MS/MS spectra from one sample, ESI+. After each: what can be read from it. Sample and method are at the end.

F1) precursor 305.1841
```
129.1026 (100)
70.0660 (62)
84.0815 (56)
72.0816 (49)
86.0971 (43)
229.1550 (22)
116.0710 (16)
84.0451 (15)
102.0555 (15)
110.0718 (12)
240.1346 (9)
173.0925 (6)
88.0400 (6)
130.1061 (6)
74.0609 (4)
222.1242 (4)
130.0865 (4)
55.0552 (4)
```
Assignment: Small ions: 173.0925 C7H13N2O3+, 116.0710 C5H10NO2+, 102.0555 C4H8NO2+, 88.0400 C3H6NO2+, 86.0971 C5H12N+, 84.0815 C5H10N+, 84.0451 C4H6NO+, 72.0816 C4H10N+, 70.0660 C4H8N+. Commonly read as 86.0971 (leucine or isoleucine immonium), 84.0815 (lysine or pipecolate immonium), 70.0660 (proline immonium), though other structures fit. No confident formula. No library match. RT = 7.0 min

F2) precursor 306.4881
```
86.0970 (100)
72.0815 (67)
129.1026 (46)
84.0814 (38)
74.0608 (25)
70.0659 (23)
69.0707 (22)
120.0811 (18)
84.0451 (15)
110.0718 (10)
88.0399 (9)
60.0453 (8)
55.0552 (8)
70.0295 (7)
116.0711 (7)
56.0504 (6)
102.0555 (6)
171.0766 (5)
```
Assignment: Small ions: 102.0555 C4H8NO2+, 88.0399 C3H6NO2+, 86.0970 C5H12N+, 84.0814 C5H10N+, 84.0451 C4H6NO+, 74.0608 C3H8NO+, 72.0815 C4H10N+, 70.0659 C4H8N+, 70.0295 C3H4NO+, 69.0707 C5H9+, 60.0453 C2H6NO+, 56.0504 C3H6N+, 55.0552 C4H7+. Commonly read as 86.0970 (leucine or isoleucine immonium), 84.0814 (lysine or pipecolate immonium), 84.0451 (glutamate or glutamine fragment), though other structures fit. No confident formula. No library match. RT = 7.0 min

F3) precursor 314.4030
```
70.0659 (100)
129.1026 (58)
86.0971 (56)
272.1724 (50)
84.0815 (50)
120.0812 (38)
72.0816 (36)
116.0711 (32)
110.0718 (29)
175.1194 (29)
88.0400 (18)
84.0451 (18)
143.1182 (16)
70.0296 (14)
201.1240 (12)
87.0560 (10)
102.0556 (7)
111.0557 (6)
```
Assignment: Small ions: 111.0557 C5H7N2O+, 102.0556 C4H8NO2+, 88.0400 C3H6NO2+, 87.0560 C3H7N2O+, 86.0971 C5H12N+, 84.0815 C5H10N+, 84.0451 C4H6NO+, 72.0816 C4H10N+, 70.0659 C4H8N+, 70.0296 C3H4NO+. Commonly read as 86.0971 (leucine or isoleucine immonium), 84.0815 (lysine or pipecolate immonium), 84.0451 (glutamate or glutamine fragment), though other structures fit. No confident formula. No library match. RT = 7.0 min

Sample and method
Species: Mus musculus
Mass spectrometer: Q-Exactive
Study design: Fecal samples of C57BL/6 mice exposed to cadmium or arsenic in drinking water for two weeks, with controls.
Material: feces
Method: nanoLC Q-Exactive positive DDA
Time: 2 weeks exposure
Strain: C57BL/6
Medium: drinking water
Title: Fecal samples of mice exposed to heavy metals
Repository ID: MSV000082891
